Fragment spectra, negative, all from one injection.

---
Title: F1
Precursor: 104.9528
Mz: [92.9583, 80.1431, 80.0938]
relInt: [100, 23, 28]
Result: Likely inorganic or metal-containing ion. This scan alone may not settle the call. Observed at 5.3 min. Energy setting: 40.

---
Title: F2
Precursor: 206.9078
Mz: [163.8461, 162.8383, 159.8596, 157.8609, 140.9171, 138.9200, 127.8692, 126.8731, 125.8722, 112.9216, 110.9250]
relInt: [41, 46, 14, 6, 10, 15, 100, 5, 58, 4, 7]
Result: Likely inorganic or metal-containing ion. Observed at 5.4 min. Energy setting: 40.

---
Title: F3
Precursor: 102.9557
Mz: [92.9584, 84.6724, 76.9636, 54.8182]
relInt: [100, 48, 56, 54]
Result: Likely inorganic or metal-containing ion. This scan alone may not settle the call. Observed at 5.4 min. Energy setting: 40.

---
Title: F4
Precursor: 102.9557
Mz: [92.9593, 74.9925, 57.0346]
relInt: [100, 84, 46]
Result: Likely inorganic or metal-containing ion. This scan alone may not settle the call. Observed at 5.3 min. Energy setting: 40.

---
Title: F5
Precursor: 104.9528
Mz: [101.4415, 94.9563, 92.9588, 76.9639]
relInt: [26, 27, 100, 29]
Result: Likely inorganic or metal-containing ion. This scan alone may not settle the call. Observed at 5.4 min. Energy setting: 40.

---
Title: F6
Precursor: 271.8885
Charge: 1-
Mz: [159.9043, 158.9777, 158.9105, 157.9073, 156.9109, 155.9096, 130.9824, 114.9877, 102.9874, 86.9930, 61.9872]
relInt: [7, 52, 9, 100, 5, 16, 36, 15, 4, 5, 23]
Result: Likely inorganic or metal-containing ion. Observed at 5.4 min. Energy setting: 40.

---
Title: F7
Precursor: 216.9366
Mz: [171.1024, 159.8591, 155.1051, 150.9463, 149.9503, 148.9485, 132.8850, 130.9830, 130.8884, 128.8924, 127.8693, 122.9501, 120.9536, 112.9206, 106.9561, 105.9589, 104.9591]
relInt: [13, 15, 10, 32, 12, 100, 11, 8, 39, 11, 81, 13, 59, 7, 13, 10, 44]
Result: Likely inorganic or metal-containing ion. Observed at 5.3 min. Energy setting: 40.

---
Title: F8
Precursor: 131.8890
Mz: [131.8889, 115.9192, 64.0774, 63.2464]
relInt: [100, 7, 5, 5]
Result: Likely inorganic or metal-containing ion. This scan alone may not settle the call. Observed at 5.5 min. Energy setting: 40.

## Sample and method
Source: Homo sapiens
Instrument: Thermo Q Exactive HF-X Orbitrap
Sample: genotype: non-targeting control shRNA; strain: SNU-668 Erastin-resistant; method: negative ion mode; material: gastric cancer cells; sample source: NC4; chromatography: Reversed phase; ACQUITY UPLC HSS T3 (100 x 2.1 mm, 1.8 µm)
Title: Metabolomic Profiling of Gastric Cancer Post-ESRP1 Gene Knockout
